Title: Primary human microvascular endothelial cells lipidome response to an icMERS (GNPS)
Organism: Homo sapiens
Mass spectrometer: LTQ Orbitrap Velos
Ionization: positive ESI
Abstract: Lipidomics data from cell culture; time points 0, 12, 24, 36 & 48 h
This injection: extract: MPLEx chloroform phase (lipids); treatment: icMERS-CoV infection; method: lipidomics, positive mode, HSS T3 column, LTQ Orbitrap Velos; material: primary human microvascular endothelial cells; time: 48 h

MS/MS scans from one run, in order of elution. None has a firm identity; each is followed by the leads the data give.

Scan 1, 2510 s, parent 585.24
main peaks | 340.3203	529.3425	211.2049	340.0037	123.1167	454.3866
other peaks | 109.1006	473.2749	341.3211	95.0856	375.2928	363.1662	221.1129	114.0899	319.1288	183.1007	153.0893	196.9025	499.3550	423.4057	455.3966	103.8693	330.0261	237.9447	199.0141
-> By mass alone: 123.1167 C9H15+, 109.1006 C8H13+, 95.0856 C7H11+.

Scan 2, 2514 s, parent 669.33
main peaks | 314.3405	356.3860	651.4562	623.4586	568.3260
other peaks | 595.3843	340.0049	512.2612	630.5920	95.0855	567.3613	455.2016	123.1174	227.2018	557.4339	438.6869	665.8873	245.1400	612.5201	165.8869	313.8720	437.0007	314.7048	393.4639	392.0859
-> By mass alone: 123.1174 C9H15+, 95.0855 C7H11+.

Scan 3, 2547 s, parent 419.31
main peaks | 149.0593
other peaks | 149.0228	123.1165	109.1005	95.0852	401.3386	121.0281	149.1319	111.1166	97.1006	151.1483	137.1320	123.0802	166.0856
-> By mass alone: 151.1483 C11H19+, 149.1319 C11H17+, 123.1165 C9H15+, 111.1166 C8H15+, 109.1005 C8H13+, 97.1006 C7H13+, 95.0852 C7H11+.
